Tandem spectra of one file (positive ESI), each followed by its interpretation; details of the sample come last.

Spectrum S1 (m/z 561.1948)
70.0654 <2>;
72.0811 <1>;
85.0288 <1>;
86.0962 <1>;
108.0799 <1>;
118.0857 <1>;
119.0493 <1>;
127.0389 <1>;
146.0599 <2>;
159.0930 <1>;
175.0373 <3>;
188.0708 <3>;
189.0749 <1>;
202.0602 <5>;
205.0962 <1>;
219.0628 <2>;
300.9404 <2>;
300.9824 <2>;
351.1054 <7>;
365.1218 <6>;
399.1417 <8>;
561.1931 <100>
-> Mass differences fit C6H10O5 to 399.1417. By mass alone: 86.0962 C5H12N+, 85.0288 C4H5O2+, 72.0811 C4H10N+, 70.0654 C4H8N+. No formula scored well. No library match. Retention 5.3 min. Collision energy 40.

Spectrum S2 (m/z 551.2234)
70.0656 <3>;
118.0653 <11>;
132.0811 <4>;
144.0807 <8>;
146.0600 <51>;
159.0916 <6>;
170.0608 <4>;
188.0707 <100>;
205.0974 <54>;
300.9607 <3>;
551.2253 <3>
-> By mass alone: 159.0916 C10H11N2+, 144.0807 C10H10N+, 118.0653 C8H8N+. No formula scored well. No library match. Retention 5.3 min. Collision energy 40.

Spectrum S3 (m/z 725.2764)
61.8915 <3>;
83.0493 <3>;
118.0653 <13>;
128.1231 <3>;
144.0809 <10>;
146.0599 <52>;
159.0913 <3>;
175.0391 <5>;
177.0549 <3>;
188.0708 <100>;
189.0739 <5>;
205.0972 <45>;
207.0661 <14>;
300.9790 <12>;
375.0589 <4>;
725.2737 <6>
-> By mass alone: 144.0809 C10H10N+, 118.0653 C8H8N+. Formula candidates: C33H45N2O16+ (86% of fragment height). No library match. Retention 5.3 min. Collision energy 40.

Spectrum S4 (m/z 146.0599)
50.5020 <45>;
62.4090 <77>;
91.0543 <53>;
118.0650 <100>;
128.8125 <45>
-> Composition C9H8NO+; not identified further. A better scan would help confirm this. Retention 5.3 min. Collision energy 40.

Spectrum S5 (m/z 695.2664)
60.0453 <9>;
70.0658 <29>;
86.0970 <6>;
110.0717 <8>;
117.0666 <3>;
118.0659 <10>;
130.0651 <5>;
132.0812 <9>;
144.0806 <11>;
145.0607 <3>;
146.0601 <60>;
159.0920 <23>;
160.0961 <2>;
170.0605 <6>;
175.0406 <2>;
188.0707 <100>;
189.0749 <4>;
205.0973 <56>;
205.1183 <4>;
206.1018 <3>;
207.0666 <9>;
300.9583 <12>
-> By mass alone: 159.0920 C10H11N2+, 144.0806 C10H10N+, 132.0812 C9H10N+, 130.0651 C9H8N+, 118.0659 C8H8N+, 110.0717 C5H8N3+, 86.0970 C5H12N+, 70.0658 C4H8N+. No formula scored well. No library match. Retention 5.3 min. Collision energy 40.

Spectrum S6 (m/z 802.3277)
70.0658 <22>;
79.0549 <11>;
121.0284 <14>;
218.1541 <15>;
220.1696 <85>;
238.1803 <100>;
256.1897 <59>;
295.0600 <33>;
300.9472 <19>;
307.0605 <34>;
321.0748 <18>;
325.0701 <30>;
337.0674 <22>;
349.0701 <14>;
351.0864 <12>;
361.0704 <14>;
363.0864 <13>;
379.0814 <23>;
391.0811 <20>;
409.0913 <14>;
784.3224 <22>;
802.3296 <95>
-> By mass alone: 79.0549 C6H7+, 70.0658 C4H8N+. No formula scored well. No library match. Retention 5.3 min. Collision energy 40.

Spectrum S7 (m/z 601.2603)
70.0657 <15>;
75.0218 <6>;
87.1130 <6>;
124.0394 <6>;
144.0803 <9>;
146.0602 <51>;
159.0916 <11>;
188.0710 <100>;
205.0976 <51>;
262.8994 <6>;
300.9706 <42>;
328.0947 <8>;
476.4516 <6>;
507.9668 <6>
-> By mass alone: 159.0916 C10H11N2+, 124.0394 C6H6NO2+, 70.0657 C4H8N+. Formula candidates: C27H41N2O13+ (74% of fragment height). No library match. Retention 5.3 min. Collision energy 40.

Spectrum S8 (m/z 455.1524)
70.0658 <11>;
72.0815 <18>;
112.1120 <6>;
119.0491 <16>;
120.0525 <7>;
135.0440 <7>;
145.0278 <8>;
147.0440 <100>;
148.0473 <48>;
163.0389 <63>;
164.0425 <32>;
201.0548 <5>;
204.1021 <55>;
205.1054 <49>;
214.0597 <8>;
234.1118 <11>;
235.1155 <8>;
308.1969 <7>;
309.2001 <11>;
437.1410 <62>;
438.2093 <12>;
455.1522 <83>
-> By mass alone: 112.1120 C7H14N+, 72.0815 C4H10N+, 70.0658 C4H8N+. No formula scored well. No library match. The spectrum may be mixed. Retention 5.3 min. Collision energy 40.

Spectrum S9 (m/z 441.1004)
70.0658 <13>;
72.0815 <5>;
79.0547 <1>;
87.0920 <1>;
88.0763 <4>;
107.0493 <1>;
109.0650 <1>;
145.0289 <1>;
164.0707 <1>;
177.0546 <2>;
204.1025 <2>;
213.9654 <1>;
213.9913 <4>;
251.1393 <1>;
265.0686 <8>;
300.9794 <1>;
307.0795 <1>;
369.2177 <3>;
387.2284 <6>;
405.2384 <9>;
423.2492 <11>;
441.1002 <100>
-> Mass differences fit C6H8O6 to 265.0686. By mass alone: 109.0650 C7H9O+, 107.0493 C7H7O+, 88.0763 C4H10NO+, 87.0920 C4H11N2+, 79.0547 C6H7+, 72.0815 C4H10N+, 70.0658 C4H8N+. No formula scored well. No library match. The spectrum may be mixed. Retention 5.3 min. Collision energy 40.

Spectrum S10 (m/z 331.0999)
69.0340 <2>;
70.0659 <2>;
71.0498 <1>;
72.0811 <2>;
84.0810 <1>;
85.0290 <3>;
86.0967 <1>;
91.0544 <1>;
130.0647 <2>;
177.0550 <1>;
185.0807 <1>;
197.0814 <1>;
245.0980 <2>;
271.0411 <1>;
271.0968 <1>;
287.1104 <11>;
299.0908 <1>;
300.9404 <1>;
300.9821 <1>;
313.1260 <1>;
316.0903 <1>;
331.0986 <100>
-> Mass differences fit CO2 to 287.1104. By mass alone: 91.0544 C7H7+, 86.0967 C5H12N+, 85.0290 C4H5O2+, 84.0810 C5H10N+, 72.0811 C4H10N+, 71.0498 C4H7O+, 70.0659 C4H8N+, 69.0340 C4H5O+. No formula scored well. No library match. Retention 5.3 min. Collision energy 40.

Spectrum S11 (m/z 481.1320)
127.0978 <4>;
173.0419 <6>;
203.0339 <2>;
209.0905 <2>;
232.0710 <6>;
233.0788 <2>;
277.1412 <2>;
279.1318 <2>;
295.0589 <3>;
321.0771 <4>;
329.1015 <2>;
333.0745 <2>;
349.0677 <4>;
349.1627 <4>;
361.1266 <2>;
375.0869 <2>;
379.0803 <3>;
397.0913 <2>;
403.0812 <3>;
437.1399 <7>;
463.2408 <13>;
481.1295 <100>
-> By mass alone: 127.0978 C5H11N4+. No formula scored well. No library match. Retention 5.3 min. Collision energy 40.

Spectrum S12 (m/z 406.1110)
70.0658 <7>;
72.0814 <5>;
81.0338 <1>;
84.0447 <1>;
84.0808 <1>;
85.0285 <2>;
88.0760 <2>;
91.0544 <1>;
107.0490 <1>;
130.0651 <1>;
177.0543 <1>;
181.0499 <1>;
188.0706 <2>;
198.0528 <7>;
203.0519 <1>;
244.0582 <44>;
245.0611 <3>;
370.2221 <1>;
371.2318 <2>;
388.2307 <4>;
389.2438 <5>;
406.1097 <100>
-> C17H21NNaO9+; most likely C17H21NO9 as [M+Na]+. No structure assigned. A better scan would help confirm this. Retention 5.3 min. Collision energy 40.
Peak assignments: 406.1097 = C17H21NNaO9+ (precursor); 244.0582 = C11H11NNaO4+; 198.0528 = C10H9NNaO2+; 188.0706 = C11H10NO2+; 85.0285 = C4H5O2+; 72.0814 = C4H10N+; 70.0658 = C4H8N+

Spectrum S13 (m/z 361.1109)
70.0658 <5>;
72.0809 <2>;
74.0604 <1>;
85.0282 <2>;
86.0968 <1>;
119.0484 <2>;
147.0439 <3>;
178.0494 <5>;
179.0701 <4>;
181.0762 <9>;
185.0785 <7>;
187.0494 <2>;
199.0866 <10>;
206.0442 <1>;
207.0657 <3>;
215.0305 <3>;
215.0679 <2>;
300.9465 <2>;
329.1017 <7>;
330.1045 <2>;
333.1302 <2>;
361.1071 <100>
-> Mass differences fit C6H8O6 to 185.0785. By mass alone: 86.0968 C5H12N+, 85.0282 C4H5O2+, 74.0604 C3H8NO+, 72.0809 C4H10N+, 70.0658 C4H8N+. No formula scored well. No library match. Retention 5.3 min. Collision energy 40.

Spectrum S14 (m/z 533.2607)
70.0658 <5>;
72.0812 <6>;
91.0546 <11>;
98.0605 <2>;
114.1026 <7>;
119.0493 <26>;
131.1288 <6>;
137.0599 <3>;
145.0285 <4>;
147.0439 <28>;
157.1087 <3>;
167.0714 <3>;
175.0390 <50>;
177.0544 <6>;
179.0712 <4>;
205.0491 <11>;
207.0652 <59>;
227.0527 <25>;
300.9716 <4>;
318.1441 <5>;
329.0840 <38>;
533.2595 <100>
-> By mass alone: 114.1026 C5H12N3+, 91.0546 C7H7+, 72.0812 C4H10N+, 70.0658 C4H8N+. No formula scored well. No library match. Retention 5.3 min. Collision energy 40.

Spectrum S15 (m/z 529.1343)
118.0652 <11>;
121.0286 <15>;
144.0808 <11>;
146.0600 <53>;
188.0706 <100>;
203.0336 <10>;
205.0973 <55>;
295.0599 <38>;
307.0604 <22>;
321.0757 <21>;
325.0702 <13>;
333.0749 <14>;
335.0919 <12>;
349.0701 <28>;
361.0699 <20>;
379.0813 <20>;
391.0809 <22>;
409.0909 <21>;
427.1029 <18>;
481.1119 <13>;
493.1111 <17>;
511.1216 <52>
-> By mass alone: 144.0808 C10H10N+, 118.0652 C8H8N+. No formula scored well. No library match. The spectrum may be mixed. Retention 5.3 min. Collision energy 40.

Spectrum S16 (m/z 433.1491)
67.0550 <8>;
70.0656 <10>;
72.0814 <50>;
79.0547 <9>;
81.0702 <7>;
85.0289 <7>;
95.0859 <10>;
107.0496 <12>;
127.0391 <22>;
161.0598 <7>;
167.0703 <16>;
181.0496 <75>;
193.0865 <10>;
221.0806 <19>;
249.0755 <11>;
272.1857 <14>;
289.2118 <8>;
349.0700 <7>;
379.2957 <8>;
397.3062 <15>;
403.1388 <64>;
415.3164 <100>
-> Tentative composition C22H25O9+. The spectrum may be mixed. Retention 5.3 min. Collision energy 40.
Peak assignments: 403.1388 = C21H23O8+ (CH2O lost); 249.0755 = C13H13O5+; 221.0806 = C12H13O4+; 193.0865 = C11H13O3+; 181.0496 = C9H9O4+; 167.0703 = C9H11O3+; 161.0598 = C10H9O2+; 127.0391 = C6H7O3+; 107.0496 = C7H7O+; 95.0859 = C7H11+; 85.0289 = C4H5O2+; 81.0702 = C6H9+; 79.0547 = C6H7+; 67.0550 = C5H7+

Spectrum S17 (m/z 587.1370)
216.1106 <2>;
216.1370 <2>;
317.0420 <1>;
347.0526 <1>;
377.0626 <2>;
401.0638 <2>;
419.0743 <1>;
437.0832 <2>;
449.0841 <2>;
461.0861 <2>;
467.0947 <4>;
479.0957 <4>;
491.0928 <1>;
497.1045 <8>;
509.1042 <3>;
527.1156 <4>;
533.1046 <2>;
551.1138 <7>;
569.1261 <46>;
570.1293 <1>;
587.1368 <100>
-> Tentatively Schaftoside, O=c1cc(-c2ccc(O)cc2)oc2c(C3OCC(O)C(O)C3O)c(O)c(C3OC(CO)C(O)C(O)C3O)c(O)c12 (C26H28O14, [M+Na]+). Likely class: Flavonoids. Retention 5.3 min. Collision energy 40.
Peak assignments: 587.1368 = C26H28NaO14+ (precursor); 569.1261 = C26H26NaO13+ (H2O lost); 527.1156 = C24H24NaO12+ (C2H4O2 lost); 479.0957 = C23H20NaO10+; 467.0947 = C22H20NaO10+
Ranked candidates for C26H28O14 [M+Na]+: Schaftoside, O=c1cc(-c2ccc(O)cc2)oc2c(C3OCC(O)C(O)C3O)c(O)c(C3OC(CO)C(O)C(O)C3O)c(O)c12 0.61; Isoschaftoside, O=c1cc(-c2ccc(O)cc2)oc2c(C3OC(CO)C(O)C(O)C3O)c(O)c(C3OCC(O)C(O)C3O)c(O)c12 0.11; COc1ccc(-c2cc(=O)c3c(O)c(C4OCC(O)C(O)C4O)c(O)c(C4OCC(O)C(O)C4O)c3o2)cc1O 0.03; not listed 0.25

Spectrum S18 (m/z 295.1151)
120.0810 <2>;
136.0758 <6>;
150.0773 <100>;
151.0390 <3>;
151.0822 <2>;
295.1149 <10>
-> C14H16N4NaO2+; most likely C14H16N4O2 as [M+Na]+. No structure assigned. Another ion of the same compound would help confirm this. Retention 5.3 min. Collision energy 40.
Peak assignments: 295.1149 = C14H16N4NaO2+ (precursor); 136.0758 = C8H10NO+

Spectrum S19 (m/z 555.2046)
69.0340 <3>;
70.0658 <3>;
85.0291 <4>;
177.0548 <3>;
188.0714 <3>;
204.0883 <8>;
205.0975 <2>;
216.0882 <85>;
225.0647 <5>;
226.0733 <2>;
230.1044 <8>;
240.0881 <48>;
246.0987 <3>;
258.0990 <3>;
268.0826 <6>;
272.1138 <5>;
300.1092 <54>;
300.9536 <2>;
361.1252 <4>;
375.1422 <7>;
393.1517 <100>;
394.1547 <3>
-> Mass differences fit C6H10O5 to 393.1517. No formula scored well. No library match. Retention 5.3 min. Collision energy 40.

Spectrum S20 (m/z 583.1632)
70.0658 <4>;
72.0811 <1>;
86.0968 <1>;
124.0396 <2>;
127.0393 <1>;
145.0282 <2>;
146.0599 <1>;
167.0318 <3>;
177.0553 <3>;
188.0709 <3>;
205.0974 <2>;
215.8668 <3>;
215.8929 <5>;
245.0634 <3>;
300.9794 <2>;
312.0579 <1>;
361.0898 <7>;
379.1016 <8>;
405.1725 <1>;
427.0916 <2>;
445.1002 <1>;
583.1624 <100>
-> By mass alone: 127.0393 C6H7O3+, 124.0396 C6H6NO2+, 86.0968 C5H12N+, 72.0811 C4H10N+, 70.0658 C4H8N+. No formula scored well. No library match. Retention 5.3 min. Collision energy 40.

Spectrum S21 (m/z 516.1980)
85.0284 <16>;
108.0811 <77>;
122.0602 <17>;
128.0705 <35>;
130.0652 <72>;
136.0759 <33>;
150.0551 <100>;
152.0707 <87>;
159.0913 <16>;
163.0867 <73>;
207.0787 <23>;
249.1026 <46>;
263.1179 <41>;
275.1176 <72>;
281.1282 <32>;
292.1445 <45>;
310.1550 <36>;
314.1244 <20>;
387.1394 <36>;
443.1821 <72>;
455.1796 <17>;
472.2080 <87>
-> C25H30N3O9+; most likely C25H29N3O9 as [M+H]+. No structure assigned. The spectrum may be mixed. Retention 5.3 min. Collision energy 40.
Peak assignments: 472.2080 = C24H30N3O7+ (CO2 lost); 443.1821 = C23H27N2O7+ (C2H3NO2 lost); 387.1394 = C16H23N2O9+; 314.1244 = C14H20NO7+; 310.1550 = C18H20N3O2+; 292.1445 = C18H18N3O+; 281.1282 = C17H17N2O2+; 275.1176 = C18H15N2O+; 263.1179 = C17H15N2O+; 249.1026 = C16H13N2O+; 207.0787 = C13H9N3+•; 163.0867 = C9H11N2O+; 159.0913 = C10H11N2+; 152.0707 = C8H10NO2+; 150.0551 = C8H8NO2+; 136.0759 = C8H10NO+; 130.0652 = C9H8N+; 128.0705 = C6H10NO2+; 122.0602 = C7H8NO+; 108.0811 = C7H10N+; 85.0284 = C4H5O2+
Ranked candidates for C25H29N3O9 [M+H]+: Cc1ncc(COC2OC(CO)C(O)C(O)C2O)c(C2NC(C(=O)O)Cc3c2[nH]c2ccccc32)c1O (in silico) 0.21; not listed 0.79

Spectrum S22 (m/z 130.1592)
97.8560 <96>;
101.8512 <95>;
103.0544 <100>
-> Tentative composition C8H20N+. Retention 5.3 min. Collision energy 40.

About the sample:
Organism: Triticum aestivum
Mass spectrometer: Thermo Q Exactive HF-X Orbitrap
This injection: material: grain; extract: 80% methanol; strain: Zhoumai 22; method: positive polarity, C18; cultivar: ZM22; sample source: wheat grains
Study: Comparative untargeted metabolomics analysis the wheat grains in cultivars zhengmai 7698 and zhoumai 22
